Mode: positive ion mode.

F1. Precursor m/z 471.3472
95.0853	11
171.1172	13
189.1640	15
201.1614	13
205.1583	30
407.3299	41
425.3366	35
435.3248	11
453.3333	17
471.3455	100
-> Losses from the precursor: 2 H2O to 435.3248, CH2O2 + H2O to 407.3299. Ion C30H47O4+, likely [M+H]+ of C30H46O4; structure open. Likely class: Prenol lipids. Retention 348 s.
Ranked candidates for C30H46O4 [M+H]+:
Camaldulenic acid, CC1(C)CCC2(C(=O)O)CCC3(C)C(=C2C1)C=CC1C2(C)CC(O)C(O)C(C)(C)C2CCC13C: 7%
Gypsogenin, CC1(C)CCC2(C(=O)O)CCC3(C)C(=CCC4C5(C)CCC(O)C(C)(C=O)C5CCC43C)C2C1: 4%
not listed: 89%

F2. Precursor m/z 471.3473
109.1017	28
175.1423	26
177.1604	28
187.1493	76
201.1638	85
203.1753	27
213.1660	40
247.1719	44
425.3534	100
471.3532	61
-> Small ions: 109.1017 C8H13+. No confident formula. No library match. Retention 394 s.

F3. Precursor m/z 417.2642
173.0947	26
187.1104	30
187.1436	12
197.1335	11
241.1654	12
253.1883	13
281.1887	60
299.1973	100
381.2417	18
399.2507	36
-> Losses from the precursor: 2 H2O to 381.2417. The ion is C25H37O5+. A better scan would help confirm this. Retention 347 s.

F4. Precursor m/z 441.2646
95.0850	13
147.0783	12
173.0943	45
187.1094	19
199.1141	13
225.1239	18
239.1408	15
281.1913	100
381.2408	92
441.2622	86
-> Ion formula probably C27H37O5+. A better scan would help confirm this. Retention 371 s.

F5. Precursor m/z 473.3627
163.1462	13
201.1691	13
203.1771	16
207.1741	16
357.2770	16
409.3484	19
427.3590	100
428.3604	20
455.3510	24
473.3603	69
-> Losses from the precursor: H2O to 455.3510, CH2O2 to 427.3590, CH2O2 + H2O to 409.3484. The ion is C30H49O4+. A better scan would help confirm this. Retention 386 s.
Ranked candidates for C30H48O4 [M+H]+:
Maslinic acid, CC1(C)CCC2(C(=O)O)CCC3(C)C(=CCC4C5(C)CC(O)C(O)C(C)(C)C5CCC43C)C2C1: 9%
Hederagenin, CC1(C)CCC2(C(=O)O)CCC3(C)C(=CCC4C5(C)CCC(O)C(C)(CO)C5CCC43C)C2C1: 6%
Corosolic acid, CC1CCC2(C(=O)O)CCC3(C)C(=CCC4C5(C)CC(O)C(O)C(C)(C)C5CCC43C)C2C1C: 4%
not listed: 81%

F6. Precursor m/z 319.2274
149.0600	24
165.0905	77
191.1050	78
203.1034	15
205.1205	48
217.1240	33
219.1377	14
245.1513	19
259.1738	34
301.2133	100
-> Ion formula probably C20H31O3+. A better scan would help confirm this. Retention 393 s.

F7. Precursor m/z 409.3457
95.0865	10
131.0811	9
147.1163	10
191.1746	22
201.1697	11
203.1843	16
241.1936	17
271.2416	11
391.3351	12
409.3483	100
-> Losses from the precursor: H2O to 391.3351. Ion formula probably C29H45O+. A better scan would help confirm this. Retention 362 s.

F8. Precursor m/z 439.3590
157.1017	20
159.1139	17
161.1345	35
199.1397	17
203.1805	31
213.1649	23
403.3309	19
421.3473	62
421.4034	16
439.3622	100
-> Losses from the precursor: H2O to 421.3473. Small ions: 157.1017 C12H13+. No confident formula. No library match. Retention 395 s.

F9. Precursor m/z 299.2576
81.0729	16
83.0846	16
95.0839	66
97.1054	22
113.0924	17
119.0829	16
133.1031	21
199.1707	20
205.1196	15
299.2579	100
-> Ion formula probably C18H35O3+. Retention 391 s.

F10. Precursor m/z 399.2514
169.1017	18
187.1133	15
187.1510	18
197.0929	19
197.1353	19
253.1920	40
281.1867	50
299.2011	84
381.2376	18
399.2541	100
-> Losses from the precursor: C6H10O4 to 253.1920. Ion formula probably C25H35O4+. A better scan would help confirm this. Retention 349 s.

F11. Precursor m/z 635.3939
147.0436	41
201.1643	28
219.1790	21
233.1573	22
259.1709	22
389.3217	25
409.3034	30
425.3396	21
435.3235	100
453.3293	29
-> Ion formula probably C39H55O7+. A better scan would help confirm this. Much of the strong signal is not assigned to this ion. Retention 361 s.

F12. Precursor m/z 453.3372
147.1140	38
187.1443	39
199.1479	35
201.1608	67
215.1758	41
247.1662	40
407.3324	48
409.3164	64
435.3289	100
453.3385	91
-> Losses from the precursor: CH2O2 to 407.3324. The ion is C30H45O3+. Much of the strong signal is not assigned to this ion. Retention 390 s.

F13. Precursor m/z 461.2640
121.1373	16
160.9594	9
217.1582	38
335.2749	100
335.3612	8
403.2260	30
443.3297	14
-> Ion formula probably C23H42O7P+. A better scan would help confirm this. Much of the strong signal is not assigned to this ion. Retention 353 s.

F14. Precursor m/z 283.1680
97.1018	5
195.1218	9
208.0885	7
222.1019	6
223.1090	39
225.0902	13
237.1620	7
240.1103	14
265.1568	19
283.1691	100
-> Losses from the precursor: H2O to 265.1568, CH2O2 to 237.1620. The ion is C19H23O2+. Retention 390 s.

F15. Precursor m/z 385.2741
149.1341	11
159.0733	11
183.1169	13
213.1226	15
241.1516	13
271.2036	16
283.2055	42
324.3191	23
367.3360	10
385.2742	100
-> Assigned ions: 283.2055 C20H27O+, 271.2036 C19H27O+, 183.1169 C14H15+. Ion formula probably C25H37O3+. Retention 380 s.

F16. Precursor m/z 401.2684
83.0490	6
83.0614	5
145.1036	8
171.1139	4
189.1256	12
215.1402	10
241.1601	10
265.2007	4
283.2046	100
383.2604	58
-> Ion formula probably C25H37O4+. A better scan would help confirm this. Retention 371 s.

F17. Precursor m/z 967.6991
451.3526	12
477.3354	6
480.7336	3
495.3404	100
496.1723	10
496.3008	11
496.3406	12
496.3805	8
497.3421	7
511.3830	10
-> Ion formula probably C60H96NaO8+. Retention 362 s.

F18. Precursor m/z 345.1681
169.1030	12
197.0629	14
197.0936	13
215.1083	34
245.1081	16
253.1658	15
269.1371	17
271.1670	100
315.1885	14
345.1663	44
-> Losses from the precursor: C2H2O3 to 271.1670. Ion formula probably C20H25O5+. A better scan would help confirm this. Retention 340 s.

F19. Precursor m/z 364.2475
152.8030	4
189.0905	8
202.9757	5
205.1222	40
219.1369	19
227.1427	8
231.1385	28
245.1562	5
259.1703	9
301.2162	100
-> Main product ions: 301.2162 C20H29O2+, 259.1703 C17H23O2+, 231.1385 C15H19O2+, 219.1369 C14H19O2+, 205.1222 C13H17O2+, 189.0905 C12H13O2+. Tentatively COc1c(C(C)C)cc2c(c1O)C1(C(=O)O)CCCC(C)(C)C1CC2 or a related isomer (C21H30O4, [M+NH4]+). Likely class: Prenol lipids. Retention 375 s.
Ranked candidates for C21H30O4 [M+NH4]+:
COC(=O)C12CCCC(C)(C)C1CCc1cc(C(C)C)c(O)c(O)c12: 23%
COc1c(C(C)C)cc2c(c1O)C1(C(=O)O)CCCC(C)(C)C1CC2: 16%
COc1c(O)c(C(C)C)cc2c1C1(C(=O)O)CCCC(C)(C)C1CC2: 13%
12-Hydroxy-11-methoxy-8,11,13-abietatrien-20-oic acid, CCCc1cc2c(c(OC)c1O)C1(C(=O)O)CCCC(C)(C)C1CC2: 10%
CC(C)c1cc2c(c(O)c1O)C1(C(=O)O)CCCC(C)(C)C1(C)CC2: 8%
not listed: 30%

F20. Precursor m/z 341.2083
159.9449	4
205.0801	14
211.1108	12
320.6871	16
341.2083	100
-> The ion is C20H30NaO3+. This ion alone may not settle the call. Retention 394 s.

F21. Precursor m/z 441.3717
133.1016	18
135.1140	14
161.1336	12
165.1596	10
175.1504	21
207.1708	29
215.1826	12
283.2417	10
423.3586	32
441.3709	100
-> The ion is C30H49O2+. Retention 384 s.

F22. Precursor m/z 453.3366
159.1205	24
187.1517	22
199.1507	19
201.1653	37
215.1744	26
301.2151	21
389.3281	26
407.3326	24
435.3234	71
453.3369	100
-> Losses from the precursor: CH2O2 to 407.3326. The ion is C30H45O3+. Retention 348 s.

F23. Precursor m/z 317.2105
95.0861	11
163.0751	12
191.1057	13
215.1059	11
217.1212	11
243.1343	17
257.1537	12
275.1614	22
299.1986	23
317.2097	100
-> Losses from the precursor: H2O to 299.1986. Ion C20H29O3+, likely [M+H]+ of C20H28O3; structure open. Likely class: Prenol lipids. Retention 389 s.
Ranked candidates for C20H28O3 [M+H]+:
CC(C)c1cc2c(c(O)c1O)CCC1C(C)(C)CC(=O)CC21C: 6%
11-Hydroxysugiol, CC(C)c1cc2c(c(O)c1O)C1(C)CCCC(C)(C)C1CC2=O: 6%
CC(C)c1c(O)c(O)cc2c1CCC1C(C)(C)CC(=O)CC21C: 4%
not listed: 84%

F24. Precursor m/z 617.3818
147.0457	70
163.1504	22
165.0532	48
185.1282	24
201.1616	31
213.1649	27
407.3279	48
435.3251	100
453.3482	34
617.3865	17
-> Ion formula probably C39H53O6+. A better scan would help confirm this. Retention 392 s.

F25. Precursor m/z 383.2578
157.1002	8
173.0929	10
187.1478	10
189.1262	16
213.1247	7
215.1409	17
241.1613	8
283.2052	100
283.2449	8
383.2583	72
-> Ion formula probably C25H35O3+. This ion alone may not settle the call. Retention 372 s.

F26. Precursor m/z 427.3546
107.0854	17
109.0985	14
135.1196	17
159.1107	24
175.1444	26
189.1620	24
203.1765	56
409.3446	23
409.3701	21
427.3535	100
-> Losses from the precursor: H2O to 409.3446. Ion formula probably C29H47O2+. A better scan would help confirm this. Much of the strong signal is not assigned to this ion. Retention 360 s.

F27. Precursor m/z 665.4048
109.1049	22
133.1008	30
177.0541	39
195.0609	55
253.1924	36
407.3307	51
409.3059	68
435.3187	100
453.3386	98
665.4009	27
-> Peaks explained: 407.3307 C29H43O+, 177.0541 C10H9O3+, 133.1008 C10H13+. Ion formula probably C40H57O8+. Much of the strong signal is not assigned to this ion. Retention 367 s.

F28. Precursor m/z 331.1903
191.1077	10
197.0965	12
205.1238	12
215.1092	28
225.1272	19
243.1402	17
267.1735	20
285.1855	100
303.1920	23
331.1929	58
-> Losses from the precursor: CH2O2 to 285.1855, CH2O2 + H2O to 267.1735. No confident formula. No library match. Retention 376 s.

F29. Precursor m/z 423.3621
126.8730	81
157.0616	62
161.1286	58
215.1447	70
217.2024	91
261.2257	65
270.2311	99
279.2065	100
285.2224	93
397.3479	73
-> Ion formula probably C30H47O+. A better scan would help confirm this. Retention 364 s.

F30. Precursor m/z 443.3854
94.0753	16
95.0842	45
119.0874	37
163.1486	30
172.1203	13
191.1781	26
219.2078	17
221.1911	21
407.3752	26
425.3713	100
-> Small ions: 163.1486 C12H19+. No confident formula. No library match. Retention 373 s.

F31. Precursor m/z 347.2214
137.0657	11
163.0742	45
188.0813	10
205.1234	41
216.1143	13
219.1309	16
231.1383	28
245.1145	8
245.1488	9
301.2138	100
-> Ion C21H31O4+, likely [M+H]+ of C21H30O4; structure open. Retention 375 s.
Ranked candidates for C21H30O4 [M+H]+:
COc1c(C(C)C)cc2c(c1O)C1(C(=O)O)CCCC(C)(C)C1CC2: 20%
12-Hydroxy-11-methoxy-8,11,13-abietatrien-20-oic acid, CCCc1cc2c(c(OC)c1O)C1(C(=O)O)CCCC(C)(C)C1CC2: 8%
COc1c(O)c(C(C)C)cc2c1C1(C(=O)O)CCCC(C)(C)C1CC2: 6%
COc1c(C(C)C)cc2c(c1O)C1(C)CCCC(C)(C(=O)O)C1CC2: 3%
not listed: 63%

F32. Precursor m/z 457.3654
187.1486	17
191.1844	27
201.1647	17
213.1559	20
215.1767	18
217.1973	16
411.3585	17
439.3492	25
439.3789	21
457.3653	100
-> Losses from the precursor: CH2O2 to 411.3585. Ion formula probably C30H49O3+. Retention 343 s.

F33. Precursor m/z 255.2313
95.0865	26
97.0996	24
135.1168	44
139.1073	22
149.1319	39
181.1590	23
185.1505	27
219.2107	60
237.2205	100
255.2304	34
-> Losses from the precursor: H2O to 237.2205, 2 H2O to 219.2107. Ion C16H31O2+, likely [M+H]+ of C16H30O2; structure open. A better scan would help confirm this. Retention 341 s.
Ranked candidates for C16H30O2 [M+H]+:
5-hexadecanolide, CCCCCCCCCCCC1CCCC(=O)O1: 8%
5-Dodecyldihydro-2(3H)-furanone, CCCCCCCCCCCCC1CCC(=O)O1: 5%
10-heptyloxecan-2-one, CCCCCCCC1CCCCCCCC(=O)O1: 3%
not listed: 84%

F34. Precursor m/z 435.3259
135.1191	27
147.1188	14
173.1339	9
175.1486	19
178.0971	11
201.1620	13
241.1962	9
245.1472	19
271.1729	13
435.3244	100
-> Ion formula probably C30H43O2+. Retention 390 s.

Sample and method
Organism: Rosmarinus officinalis
Instrument: Maxis II qTOF
Study design: 3D molecular cartography of a rosemary plant, mapping metabolite distribution across plant zones and organs (leaf, stem, flower). Samples were taken from numbered zones of one plant, with solvent blanks included.
Method: Maxis II qTOF
Material: leaf
Setting: plant zone 6
Dataset: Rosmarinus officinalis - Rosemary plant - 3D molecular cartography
